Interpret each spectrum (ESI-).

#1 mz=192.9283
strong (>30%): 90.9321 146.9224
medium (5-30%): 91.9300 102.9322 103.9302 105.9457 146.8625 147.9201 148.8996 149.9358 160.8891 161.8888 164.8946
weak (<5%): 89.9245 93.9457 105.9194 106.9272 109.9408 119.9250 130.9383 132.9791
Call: Reads as inorganic or metal-containing ion. Elutes at 1624 s. Energy setting: 21.5.

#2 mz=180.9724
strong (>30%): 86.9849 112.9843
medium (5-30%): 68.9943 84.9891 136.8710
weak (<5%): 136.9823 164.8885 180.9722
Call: Reads as inorganic or metal-containing ion. Elutes at 1624 s. Energy setting: 21.5.

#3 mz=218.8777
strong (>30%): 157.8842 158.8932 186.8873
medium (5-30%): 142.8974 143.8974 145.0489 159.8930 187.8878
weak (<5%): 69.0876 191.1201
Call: Reads as inorganic or metal-containing ion. Elutes at 1624 s. Energy setting: 21.5.

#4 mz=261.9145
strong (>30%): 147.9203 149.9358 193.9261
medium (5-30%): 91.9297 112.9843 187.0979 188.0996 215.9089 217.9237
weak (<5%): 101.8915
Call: Reads as inorganic or metal-containing ion. Elutes at 1624 s. Energy setting: 21.5.

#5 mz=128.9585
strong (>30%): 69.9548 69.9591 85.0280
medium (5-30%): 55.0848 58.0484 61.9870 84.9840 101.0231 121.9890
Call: Reads as inorganic or metal-containing ion. A better scan would help confirm this. The spectrum may be mixed. Elutes at 1625 s. Energy setting: 21.5.

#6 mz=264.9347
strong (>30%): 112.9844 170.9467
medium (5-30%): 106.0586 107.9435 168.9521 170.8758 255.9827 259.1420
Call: Reads as inorganic or metal-containing ion. Elutes at 1625 s. Energy setting: 21.5.

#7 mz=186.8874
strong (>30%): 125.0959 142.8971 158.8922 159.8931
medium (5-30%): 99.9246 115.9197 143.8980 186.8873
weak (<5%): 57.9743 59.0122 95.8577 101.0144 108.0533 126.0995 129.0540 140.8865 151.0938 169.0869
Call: Reads as inorganic or metal-containing ion. The spectrum may be mixed. Elutes at 1625 s. Energy setting: 21.5.

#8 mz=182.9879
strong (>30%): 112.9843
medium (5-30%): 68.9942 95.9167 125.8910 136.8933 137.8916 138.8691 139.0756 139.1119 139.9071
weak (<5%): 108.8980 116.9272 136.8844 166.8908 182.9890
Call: Reads as inorganic or metal-containing ion. The spectrum may be mixed. Elutes at 1625 s. Energy setting: 21.5.

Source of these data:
Source: Solanum lycopersicum
MS platform: Thermo Q Exactive Plus Orbitrap
Study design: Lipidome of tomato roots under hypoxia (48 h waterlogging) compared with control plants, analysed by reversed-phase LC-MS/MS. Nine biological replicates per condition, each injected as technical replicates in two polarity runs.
Material: roots
Strain: Moneymaker
Treatment: control (no waterlogging)
Method: C30 reversed phase, negative mode
Extract: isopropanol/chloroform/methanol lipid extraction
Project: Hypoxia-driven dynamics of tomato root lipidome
